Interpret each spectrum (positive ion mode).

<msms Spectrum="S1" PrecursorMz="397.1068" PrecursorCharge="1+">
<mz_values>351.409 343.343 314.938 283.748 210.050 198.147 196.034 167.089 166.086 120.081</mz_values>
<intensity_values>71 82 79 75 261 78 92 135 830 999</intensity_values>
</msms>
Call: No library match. Tentative formulas, best first: C17H21N2O7S+ (score 0.09, explains 48%). Low-mass fragments fit 120.081 C8H10N+. Possible markers: 120.081 (phenylalanine immonium). RT = 32 s

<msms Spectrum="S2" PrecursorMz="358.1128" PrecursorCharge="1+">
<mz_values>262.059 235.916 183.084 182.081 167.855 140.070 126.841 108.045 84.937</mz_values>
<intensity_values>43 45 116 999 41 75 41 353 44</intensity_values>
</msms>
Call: [M+H]+ of C15H19NO9; a weak lead is COc1cc(NC(C)=O)ccc1OC1OC(C(=O)O)C(O)C(O)C1O or something close to it. Confidence 0.67. RT = 35 s.
Candidates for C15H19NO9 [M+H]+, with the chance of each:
COc1cc(NC(C)=O)ccc1OC1OC(C(=O)O)C(O)C(O)C1O, p=67%
COc1ccc(NC(C)=O)cc1OC1OC(C(=O)O)C(O)C(O)C1O (in silico), p=3%
other, p=30%
Peak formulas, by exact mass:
m/z 108.045 C6H6NO+
m/z 140.070 C7H10NO2+
m/z 182.081 C9H12NO3+

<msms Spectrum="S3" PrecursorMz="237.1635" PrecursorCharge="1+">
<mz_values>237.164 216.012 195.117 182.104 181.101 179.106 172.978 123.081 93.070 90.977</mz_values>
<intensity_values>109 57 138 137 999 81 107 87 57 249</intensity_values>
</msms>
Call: Best ion formula, uncertain: C18H21+. This spectrum alone may not be enough to confirm it. Confidence 0.74. RT = 211 s.
Peak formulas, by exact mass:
m/z 93.070 C7H9+
m/z 181.101 C14H13+ loss of C4H8
m/z 195.117 C15H15+ loss of C3H6
m/z 237.164 C18H21+ (precursor)

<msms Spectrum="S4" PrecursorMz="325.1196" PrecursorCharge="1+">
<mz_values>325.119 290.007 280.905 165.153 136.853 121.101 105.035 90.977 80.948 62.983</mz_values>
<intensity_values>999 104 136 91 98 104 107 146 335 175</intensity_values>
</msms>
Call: Ion formula C18H22KO3+; adduct and structure open. Another ion of the same compound would help confirm this. RT = 239 s

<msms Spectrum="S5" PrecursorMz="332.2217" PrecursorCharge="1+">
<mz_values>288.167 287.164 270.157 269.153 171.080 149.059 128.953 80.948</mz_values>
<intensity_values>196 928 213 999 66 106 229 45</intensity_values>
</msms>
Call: Best ion formula, uncertain: C20H30NO3+. Confidence 0.83. RT = 239 s.
Peak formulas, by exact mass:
m/z 149.059 C9H9O2+
m/z 171.080 C12H11O+
m/z 269.153 C18H21O2+ loss of C2H9NO
m/z 287.164 C18H23O3+ loss of C2H7N

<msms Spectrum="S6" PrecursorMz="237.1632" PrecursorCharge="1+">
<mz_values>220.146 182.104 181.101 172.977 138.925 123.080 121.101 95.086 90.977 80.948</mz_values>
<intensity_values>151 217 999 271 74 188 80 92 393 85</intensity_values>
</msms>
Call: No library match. No confident formula. Neutral losses: C4H8 to 181.101. Low-mass fragments fit 121.101 C9H13+, 95.086 C7H11+. RT = 251 s

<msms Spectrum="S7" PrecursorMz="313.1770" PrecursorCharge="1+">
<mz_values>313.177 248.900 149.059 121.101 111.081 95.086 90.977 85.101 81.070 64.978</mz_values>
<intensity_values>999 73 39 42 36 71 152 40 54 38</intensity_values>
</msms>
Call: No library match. No confident formula. Low-mass fragments fit 121.101 C9H13+, 111.081 C7H11O+, 95.086 C7H11+, 85.101 C6H13+, 81.070 C6H9+. RT = 264 s

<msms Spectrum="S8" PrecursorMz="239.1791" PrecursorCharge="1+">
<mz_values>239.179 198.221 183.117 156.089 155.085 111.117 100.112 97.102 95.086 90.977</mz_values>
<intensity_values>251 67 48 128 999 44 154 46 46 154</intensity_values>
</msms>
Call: Best ion formula, uncertain: C18H23+. This spectrum alone may not be enough to confirm it. Confidence 0.74. RT = 280 s.
Candidates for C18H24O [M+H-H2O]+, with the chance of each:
CC12CCCC1c1ccc3c(c1CC2)CCC(O)C3, p=5%
CC12CCc3c(ccc4c3CCCC4)C1CCC2O, p=5%
other, p=90%
Peak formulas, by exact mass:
m/z 95.086 C7H11+
m/z 97.102 C7H13+
m/z 111.117 C8H15+
m/z 155.085 C12H11+ loss of C6H12
m/z 183.117 C14H15+ loss of C4H8
m/z 239.179 C18H23+ (precursor)

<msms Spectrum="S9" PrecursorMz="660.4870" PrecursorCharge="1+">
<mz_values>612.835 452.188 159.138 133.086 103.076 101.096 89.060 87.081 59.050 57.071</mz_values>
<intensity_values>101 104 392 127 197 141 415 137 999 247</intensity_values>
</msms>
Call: C32H70NO12+; most likely C32H66O12 as [M+NH4]+. No structure assigned. A better scan would help confirm this. Confidence 0.90. RT = 288 s.
Peak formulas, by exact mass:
m/z 57.071 C4H9+
m/z 59.050 C3H7O+
m/z 87.081 C5H11O+
m/z 89.060 C4H9O2+
m/z 101.096 C6H13O+
m/z 103.076 C5H11O2+
m/z 133.086 C6H13O3+
m/z 159.138 C9H19O2+

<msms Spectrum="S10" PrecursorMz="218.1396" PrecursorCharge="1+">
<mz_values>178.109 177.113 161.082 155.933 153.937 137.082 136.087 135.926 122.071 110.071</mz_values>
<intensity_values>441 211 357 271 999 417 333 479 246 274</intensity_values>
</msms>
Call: Best ion formula, uncertain: C11H16N5+. Another ion of the same compound would help confirm this. Confidence 0.87. RT = 449 s.
Peak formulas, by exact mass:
m/z 110.071 C5H8N3+
m/z 122.071 C6H8N3+ loss of C5H8N2
m/z 136.087 C7H10N3+ loss of C4H6N2
m/z 137.082 C6H9N4+ loss of C5H7N
m/z 161.082 C8H9N4+ loss of C3H7N
m/z 178.109 C8H12N5+ loss of C3H4

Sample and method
Species: Homo sapiens
MS platform: Q Exactive
Sample: material: blood plasma
Data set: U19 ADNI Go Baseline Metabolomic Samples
